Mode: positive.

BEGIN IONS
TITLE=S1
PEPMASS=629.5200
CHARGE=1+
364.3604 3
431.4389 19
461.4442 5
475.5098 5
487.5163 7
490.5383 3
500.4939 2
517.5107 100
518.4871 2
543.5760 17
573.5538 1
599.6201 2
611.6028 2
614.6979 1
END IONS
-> Likely inorganic or metal-containing ion. A better scan would help confirm this. RT = 2140 s

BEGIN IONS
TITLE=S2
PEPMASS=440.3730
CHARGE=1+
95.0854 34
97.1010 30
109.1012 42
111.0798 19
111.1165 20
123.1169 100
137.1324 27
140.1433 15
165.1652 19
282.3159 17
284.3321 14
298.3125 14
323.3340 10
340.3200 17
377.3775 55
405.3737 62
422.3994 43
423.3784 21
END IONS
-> Tentative composition C26H50NO4+. RT = 2145 s.
Peak formulas, by exact mass: m/z 95.0854 C7H11+ | m/z 97.1010 C7H13+ | m/z 109.1012 C8H13+ | m/z 111.0798 C7H11O+ | m/z 111.1165 C8H15+ | m/z 123.1169 C9H15+ | m/z 137.1324 C10H17+ | m/z 140.1433 C9H18N+ | m/z 282.3159 C19H40N+ | m/z 284.3321 C19H42N+ | m/z 340.3200 C21H42NO2+

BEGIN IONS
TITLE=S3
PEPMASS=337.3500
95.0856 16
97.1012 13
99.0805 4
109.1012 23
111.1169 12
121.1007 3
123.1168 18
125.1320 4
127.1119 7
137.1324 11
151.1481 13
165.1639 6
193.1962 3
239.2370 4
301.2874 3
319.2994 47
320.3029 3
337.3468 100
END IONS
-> Fragments with one fitting formula: 137.1324 C10H17+, 127.1119 C8H15O+, 125.1320 C9H17+, 123.1168 C9H15+, 121.1007 C9H13+, 111.1169 C8H15+, 109.1012 C8H13+, 97.1012 C7H13+, 95.0856 C7H11+. RT = 2125 s

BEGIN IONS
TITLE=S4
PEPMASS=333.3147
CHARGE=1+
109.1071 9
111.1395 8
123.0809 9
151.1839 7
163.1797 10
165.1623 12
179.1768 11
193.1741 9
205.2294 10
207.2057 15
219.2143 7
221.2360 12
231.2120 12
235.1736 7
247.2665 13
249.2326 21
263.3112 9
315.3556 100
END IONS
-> Ion formula C23H41O+; adduct and structure open. A better scan would help confirm this. Much of the strong signal is not assigned to this ion. RT = 2143 s

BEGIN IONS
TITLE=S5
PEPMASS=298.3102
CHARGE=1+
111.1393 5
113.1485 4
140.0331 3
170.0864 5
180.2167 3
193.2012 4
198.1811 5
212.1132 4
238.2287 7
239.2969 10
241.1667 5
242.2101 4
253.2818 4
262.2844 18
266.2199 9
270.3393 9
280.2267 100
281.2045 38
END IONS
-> Tentative composition C19H40NO+. RT = 2116 s

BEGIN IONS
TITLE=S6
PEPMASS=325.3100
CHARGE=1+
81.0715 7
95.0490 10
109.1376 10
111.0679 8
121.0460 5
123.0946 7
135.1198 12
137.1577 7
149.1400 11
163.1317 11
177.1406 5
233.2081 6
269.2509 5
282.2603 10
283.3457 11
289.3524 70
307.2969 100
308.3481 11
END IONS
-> Ion formula C21H41O2+; adduct and structure open. A better scan would help confirm this. RT = 2135 s

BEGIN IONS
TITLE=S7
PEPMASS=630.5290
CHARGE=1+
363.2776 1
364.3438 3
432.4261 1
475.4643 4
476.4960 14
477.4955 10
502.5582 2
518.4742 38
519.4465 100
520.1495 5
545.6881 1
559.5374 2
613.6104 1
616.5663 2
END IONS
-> Likely inorganic or metal-containing ion. A better scan would help confirm this. RT = 2122 s

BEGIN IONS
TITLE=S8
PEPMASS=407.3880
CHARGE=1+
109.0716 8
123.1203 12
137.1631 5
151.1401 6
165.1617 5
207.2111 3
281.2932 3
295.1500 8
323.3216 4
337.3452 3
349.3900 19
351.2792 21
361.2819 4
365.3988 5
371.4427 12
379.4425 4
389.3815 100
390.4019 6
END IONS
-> Tentative composition C27H51O2+. RT = 2114 s

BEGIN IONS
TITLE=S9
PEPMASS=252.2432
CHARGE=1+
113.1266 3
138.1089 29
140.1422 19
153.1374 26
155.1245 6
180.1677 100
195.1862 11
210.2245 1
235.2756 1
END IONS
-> Tentative composition C15H30N3+. A better scan would help confirm this. Much of the strong signal is not assigned to this ion. RT = 2136 s

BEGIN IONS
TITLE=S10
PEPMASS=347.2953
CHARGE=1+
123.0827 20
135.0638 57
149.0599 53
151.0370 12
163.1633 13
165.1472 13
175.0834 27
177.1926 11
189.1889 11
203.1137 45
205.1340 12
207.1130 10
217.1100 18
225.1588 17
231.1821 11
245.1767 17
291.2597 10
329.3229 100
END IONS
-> Tentative composition C23H39O2+. A better scan would help confirm this. Much of the strong signal is not assigned to this ion. RT = 2132 s

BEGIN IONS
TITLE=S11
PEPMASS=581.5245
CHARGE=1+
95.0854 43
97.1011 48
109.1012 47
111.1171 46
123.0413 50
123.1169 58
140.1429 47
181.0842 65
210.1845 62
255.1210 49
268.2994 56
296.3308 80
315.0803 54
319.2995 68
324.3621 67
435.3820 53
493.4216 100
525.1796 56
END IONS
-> Fragments with one fitting formula: 140.1429 C9H18N+, 123.1169 C9H15+, 111.1171 C8H15+, 109.1012 C8H13+, 97.1011 C7H13+, 95.0854 C7H11+. RT = 2147 s

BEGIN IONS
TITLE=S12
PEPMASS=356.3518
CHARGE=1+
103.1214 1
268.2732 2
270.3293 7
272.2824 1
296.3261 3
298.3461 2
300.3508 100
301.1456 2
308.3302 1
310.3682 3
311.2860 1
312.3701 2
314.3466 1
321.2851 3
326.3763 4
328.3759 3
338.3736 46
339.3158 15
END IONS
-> Ion formula C22H46NO2+; adduct and structure open. Much of the strong signal is not assigned to this ion. RT = 2124 s

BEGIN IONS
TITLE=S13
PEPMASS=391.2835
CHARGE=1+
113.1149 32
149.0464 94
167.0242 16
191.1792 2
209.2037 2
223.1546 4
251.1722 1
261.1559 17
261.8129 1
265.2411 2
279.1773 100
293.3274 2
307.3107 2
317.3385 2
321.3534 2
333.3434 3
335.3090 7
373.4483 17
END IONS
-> Likely siloxane background ion. RT = 2135 s

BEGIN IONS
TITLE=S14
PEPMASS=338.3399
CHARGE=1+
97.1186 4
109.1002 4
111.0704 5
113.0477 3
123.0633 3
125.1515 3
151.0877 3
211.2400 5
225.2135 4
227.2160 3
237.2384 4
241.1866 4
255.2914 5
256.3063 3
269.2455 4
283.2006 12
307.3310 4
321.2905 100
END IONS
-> Ion formula C22H44NO+; adduct and structure open. A better scan would help confirm this. Much of the strong signal is not assigned to this ion. RT = 2149 s

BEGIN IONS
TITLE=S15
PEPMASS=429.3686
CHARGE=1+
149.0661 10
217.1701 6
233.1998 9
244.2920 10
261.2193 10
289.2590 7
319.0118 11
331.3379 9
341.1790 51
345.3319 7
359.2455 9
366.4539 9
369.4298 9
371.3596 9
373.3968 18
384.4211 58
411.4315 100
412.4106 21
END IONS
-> Ion formula C27H50NaO2+; adduct and structure open. This ion alone may not settle the call. Much of the strong signal is not assigned to this ion. RT = 2112 s

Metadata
Sample origin: Homo sapiens
MS platform: LTQ Orbitrap Velos
Study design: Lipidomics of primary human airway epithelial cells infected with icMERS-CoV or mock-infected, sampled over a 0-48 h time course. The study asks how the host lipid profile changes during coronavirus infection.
Treatment: mock infection
Time: 36 h
Material: primary human airway epithelial cells
Method: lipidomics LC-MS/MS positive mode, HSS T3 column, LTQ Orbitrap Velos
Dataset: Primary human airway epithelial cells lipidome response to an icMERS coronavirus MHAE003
